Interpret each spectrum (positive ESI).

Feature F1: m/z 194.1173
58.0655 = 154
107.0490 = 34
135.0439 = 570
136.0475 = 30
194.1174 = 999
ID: Neutral losses: C3H9N to 135.0439. Peaks explained: 135.0439 C8H7O2+, 107.0490 C7H7O+, 58.0655 C3H8N+. [M]+ of C11H16NO2; a weak lead is (4-carboxyphenyl)methyl-trimethylazanium, C[N+](C)(C)Cc1ccc(C(=O)O)cc1 or something close to it. It comes off at 0.0 min.
Ranked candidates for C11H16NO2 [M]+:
  0.35 (4-carboxyphenyl)methyl-trimethylazanium, C[N+](C)(C)Cc1ccc(C(=O)O)cc1
  0.06 (3-carboxyphenyl)methyl-trimethylazanium, C[N+](C)(C)Cc1cccc(C(=O)O)c1
  0.59 other

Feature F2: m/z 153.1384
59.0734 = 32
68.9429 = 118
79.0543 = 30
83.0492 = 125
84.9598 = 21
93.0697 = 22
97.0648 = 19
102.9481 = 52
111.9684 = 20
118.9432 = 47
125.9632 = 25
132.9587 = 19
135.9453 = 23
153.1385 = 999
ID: Tentative composition C9H17N2+. This ion alone may not settle the call. It comes off at 0.1 min.

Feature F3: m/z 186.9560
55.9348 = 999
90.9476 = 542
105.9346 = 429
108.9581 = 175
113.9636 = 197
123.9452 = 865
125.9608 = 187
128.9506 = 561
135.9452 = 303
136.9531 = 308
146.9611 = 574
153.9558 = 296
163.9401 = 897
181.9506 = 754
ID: Likely inorganic or metal-containing ion. It comes off at 0.1 min.

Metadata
Mass spectrometer: Q Exactive
This injection: run type: blank; method: Luna 1.6 um C18 PS
Dataset: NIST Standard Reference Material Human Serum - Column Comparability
Tags: GNPS, NIST, Serum, Chromatography
Repository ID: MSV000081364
